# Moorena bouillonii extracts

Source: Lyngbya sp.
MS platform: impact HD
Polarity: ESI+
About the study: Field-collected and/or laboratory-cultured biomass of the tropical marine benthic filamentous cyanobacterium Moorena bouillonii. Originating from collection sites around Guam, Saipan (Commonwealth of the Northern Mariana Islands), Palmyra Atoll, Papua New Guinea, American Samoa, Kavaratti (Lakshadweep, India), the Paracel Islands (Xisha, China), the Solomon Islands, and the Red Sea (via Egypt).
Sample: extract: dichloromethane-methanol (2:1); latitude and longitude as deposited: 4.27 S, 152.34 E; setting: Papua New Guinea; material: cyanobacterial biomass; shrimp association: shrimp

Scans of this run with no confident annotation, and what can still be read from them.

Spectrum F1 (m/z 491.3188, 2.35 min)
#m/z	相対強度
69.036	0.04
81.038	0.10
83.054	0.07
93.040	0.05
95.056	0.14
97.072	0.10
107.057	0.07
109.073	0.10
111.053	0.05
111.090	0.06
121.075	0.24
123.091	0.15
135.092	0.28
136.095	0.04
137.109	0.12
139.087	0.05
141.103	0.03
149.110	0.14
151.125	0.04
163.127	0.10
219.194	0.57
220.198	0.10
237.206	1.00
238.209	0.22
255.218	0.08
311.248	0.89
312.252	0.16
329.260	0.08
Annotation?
Small ions: 139.087 C7H11N2O+, 121.075 C7H9N2+. Formula: undetermined. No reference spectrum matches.

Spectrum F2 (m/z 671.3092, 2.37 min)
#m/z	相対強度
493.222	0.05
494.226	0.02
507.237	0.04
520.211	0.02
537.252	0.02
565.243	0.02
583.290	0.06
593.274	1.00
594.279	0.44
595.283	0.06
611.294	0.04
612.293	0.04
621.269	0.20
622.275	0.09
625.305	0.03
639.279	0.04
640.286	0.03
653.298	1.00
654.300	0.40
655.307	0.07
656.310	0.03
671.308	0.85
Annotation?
Best ion formula, uncertain: C37H43N4O8+. Estimated probability 0.65.
Peak formulas, by exact mass: 671.308 C37H43N4O8+ precursor; 653.298 C37H41N4O7+ loss of H2O; 639.279 C36H39N4O7+ loss of CH4O; 621.269 C36H37N4O6+ loss of CH6O2; 593.274 C35H37N4O5+ loss of C2H6O3; 583.290 C34H39N4O5+ loss of C3H4O3; 507.237 C30H35O7+ loss of C7H8N4O

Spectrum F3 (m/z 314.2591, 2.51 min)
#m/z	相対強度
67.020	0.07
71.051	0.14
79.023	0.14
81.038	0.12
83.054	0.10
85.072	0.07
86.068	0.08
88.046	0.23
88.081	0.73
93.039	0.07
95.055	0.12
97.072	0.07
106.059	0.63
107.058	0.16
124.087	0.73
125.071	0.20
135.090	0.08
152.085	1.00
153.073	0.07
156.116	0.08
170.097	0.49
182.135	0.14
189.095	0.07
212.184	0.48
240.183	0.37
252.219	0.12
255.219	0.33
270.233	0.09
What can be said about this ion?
Small ions: 124.087 C6H10N3+. Formula: undetermined. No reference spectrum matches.

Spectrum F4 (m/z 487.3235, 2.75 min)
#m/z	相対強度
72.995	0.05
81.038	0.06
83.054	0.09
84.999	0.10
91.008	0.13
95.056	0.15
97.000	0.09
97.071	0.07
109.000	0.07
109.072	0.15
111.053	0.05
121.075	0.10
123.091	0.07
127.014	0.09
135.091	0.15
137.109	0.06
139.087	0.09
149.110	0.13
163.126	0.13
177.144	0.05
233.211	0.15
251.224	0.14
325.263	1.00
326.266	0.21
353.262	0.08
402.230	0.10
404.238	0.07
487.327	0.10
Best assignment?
Small ions: 139.087 C7H11N2O+, 135.091 C8H11N2+. Formula: undetermined. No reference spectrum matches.

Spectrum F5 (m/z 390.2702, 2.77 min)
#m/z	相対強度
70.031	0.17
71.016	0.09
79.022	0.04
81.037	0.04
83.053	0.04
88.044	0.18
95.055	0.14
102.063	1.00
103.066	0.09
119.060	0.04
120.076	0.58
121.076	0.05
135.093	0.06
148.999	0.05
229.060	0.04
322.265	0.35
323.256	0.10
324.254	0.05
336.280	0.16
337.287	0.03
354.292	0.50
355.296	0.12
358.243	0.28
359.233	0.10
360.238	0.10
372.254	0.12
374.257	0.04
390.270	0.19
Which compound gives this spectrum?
Mass differences fit CH4O to 358.243, HCl to 354.292. Formula: undetermined. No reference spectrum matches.

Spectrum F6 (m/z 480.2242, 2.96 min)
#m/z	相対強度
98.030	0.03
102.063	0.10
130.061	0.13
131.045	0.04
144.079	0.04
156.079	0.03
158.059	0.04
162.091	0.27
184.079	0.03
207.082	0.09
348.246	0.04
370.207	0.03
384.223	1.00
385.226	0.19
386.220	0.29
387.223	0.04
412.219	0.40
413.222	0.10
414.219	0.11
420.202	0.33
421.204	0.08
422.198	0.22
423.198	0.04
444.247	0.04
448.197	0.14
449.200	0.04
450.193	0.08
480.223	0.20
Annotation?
Mass differences fit CH4O to 448.197, C2H4O2 to 420.202. Formula: undetermined. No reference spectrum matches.

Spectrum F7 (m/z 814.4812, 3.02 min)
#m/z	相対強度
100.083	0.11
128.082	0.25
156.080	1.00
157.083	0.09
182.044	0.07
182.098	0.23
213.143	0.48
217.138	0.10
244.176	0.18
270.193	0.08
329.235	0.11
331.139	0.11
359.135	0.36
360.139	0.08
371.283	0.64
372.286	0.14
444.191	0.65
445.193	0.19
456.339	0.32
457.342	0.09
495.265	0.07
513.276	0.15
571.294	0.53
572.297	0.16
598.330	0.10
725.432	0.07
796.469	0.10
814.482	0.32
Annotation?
Mass differences fit H2O to 796.469. Small ions: 128.082 C5H10N3O+. Formula: undetermined. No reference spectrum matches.

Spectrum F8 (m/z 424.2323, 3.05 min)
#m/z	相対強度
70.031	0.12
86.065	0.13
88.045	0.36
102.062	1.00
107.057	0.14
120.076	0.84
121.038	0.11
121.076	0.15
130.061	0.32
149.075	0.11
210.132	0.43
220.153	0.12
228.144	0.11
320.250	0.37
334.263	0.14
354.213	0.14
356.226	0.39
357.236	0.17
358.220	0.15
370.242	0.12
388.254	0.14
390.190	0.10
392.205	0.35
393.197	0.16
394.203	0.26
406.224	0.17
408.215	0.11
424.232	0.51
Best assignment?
Mass differences fit CH4O to 392.205, HCl to 388.254. Small ions: 121.076 C7H9N2+. Formula: undetermined. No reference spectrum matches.

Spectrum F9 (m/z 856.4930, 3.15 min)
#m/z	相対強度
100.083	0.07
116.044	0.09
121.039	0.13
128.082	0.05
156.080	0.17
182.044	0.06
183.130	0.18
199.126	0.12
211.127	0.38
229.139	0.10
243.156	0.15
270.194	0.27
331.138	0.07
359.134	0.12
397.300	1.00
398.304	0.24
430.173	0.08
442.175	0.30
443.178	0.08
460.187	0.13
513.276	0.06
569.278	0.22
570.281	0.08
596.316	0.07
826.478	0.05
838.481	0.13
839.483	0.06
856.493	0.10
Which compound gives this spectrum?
Mass differences fit H2O to 838.481. Small ions: 128.082 C5H10N3O+. Formula: undetermined. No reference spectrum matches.

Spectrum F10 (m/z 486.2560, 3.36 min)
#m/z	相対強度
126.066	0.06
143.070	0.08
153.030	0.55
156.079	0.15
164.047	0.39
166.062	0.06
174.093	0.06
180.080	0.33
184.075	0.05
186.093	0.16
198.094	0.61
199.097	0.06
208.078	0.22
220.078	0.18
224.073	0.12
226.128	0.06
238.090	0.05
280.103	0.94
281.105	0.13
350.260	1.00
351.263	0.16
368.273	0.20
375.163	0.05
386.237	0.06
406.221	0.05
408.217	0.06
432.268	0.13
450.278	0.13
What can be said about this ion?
Mass differences fit HCl to 450.278. Small ions: 153.030 C6H5N2O3+, 126.066 C5H8N3O+. Formula: undetermined. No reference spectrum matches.

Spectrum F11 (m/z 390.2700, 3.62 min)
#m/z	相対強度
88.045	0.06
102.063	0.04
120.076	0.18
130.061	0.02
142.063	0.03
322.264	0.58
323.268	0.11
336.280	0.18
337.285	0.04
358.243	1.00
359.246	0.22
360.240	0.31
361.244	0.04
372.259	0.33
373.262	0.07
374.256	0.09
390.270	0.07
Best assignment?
Mass differences fit H2O to 372.259, CH4O to 358.243. Formula: undetermined. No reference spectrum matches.

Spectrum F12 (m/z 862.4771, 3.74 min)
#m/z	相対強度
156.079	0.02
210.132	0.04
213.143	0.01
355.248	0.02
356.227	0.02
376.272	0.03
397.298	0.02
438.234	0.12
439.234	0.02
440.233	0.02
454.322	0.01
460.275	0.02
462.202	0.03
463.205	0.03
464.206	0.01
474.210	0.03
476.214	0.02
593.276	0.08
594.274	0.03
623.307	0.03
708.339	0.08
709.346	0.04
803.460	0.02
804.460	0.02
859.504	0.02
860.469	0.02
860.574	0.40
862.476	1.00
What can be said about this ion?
Best ion formula, uncertain: C45H69N5NaO8S+.

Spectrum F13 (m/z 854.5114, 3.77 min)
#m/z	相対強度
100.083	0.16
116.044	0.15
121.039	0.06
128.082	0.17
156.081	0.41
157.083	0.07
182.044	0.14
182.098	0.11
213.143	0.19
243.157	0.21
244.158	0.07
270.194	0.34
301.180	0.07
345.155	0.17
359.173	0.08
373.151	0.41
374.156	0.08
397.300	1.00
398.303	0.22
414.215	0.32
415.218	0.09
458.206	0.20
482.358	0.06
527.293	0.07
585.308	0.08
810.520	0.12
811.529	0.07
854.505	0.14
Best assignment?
Mass differences fit CO2 to 810.520. Small ions: 156.081 C11H10N+, 128.082 C5H10N3O+. Formula: undetermined. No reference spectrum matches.

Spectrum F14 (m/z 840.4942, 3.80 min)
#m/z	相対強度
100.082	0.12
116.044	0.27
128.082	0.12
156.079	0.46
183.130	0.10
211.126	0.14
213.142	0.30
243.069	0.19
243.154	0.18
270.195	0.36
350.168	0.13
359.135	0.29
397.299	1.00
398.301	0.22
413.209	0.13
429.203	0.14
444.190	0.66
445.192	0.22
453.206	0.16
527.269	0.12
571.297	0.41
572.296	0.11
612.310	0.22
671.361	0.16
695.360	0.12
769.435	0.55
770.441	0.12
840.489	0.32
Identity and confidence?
Best ion formula, uncertain: C45H70N5O8S+. This ion alone may not settle the call. Estimated probability 0.68.
Peak formulas, by exact mass: 840.489 C45H70N5O8S+ precursor; 769.435 C45H61N4O5S+ loss of H9NO3; 695.360 C40H55O8S+ loss of C5H15N5; 671.361 C38H55O8S+ loss of C7H15N5; 612.310 C33H46N3O6S+; 572.296 C30H42N3O8+; 429.203 C23H29N2O6+; 413.209 C20H33N2O5S+; 397.299 C21H41N4OS+; 359.135 C17H19N4O5+; 243.069 C11H15O4S+; 213.142 C11H21N2S+; 211.126 C11H19N2S+; 128.082 C5H10N3O+

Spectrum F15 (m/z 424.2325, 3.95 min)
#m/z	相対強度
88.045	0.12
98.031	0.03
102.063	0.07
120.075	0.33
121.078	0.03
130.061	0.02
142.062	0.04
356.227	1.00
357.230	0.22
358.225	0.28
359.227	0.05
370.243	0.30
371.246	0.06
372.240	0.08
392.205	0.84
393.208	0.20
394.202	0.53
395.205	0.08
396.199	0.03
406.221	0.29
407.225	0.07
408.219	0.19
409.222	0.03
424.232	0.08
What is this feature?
Mass differences fit H2O to 406.221, CH4O to 392.205. Formula: undetermined. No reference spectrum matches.

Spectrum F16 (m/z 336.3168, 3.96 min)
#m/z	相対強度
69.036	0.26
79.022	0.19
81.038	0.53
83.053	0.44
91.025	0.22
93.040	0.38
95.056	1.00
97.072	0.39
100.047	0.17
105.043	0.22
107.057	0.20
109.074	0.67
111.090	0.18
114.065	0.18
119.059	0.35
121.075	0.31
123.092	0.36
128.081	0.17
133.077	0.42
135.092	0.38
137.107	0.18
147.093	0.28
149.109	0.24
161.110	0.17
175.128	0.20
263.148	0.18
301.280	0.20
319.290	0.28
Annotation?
Mass differences fit NH3 to 319.290, H2O + NH3 to 301.280. Small ions: 123.092 C7H11N2+. Formula: undetermined. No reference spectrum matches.

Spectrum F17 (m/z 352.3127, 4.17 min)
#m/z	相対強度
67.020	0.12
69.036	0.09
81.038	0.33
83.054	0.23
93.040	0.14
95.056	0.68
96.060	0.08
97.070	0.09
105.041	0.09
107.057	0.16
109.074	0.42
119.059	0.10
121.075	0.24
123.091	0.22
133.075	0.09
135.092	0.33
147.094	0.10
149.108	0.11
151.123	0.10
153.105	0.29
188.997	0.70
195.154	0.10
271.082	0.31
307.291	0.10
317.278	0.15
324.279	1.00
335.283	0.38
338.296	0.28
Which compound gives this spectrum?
Mass differences fit CH3NO to 307.291. Small ions: 151.123 C9H15N2+, 135.092 C8H11N2+. Formula: undetermined. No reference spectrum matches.

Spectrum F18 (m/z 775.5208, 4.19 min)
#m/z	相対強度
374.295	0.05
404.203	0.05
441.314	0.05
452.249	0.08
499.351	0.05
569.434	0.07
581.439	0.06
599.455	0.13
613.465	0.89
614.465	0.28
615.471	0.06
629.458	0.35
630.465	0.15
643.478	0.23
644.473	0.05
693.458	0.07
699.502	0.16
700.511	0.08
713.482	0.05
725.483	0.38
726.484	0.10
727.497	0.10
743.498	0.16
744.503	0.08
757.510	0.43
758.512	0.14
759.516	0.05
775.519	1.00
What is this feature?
Mass differences fit H2O to 757.510, C5H8O4 to 643.478, C6H10O5 to 613.465. Formula: undetermined. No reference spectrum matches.

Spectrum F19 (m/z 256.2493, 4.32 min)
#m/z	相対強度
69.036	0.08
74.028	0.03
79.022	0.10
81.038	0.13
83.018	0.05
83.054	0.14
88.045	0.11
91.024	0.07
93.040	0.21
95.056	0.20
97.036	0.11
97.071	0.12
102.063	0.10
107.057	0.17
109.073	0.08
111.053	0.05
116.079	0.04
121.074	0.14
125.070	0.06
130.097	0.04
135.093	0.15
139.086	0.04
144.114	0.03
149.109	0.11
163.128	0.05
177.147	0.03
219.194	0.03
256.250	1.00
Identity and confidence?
Formula: undetermined. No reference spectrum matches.
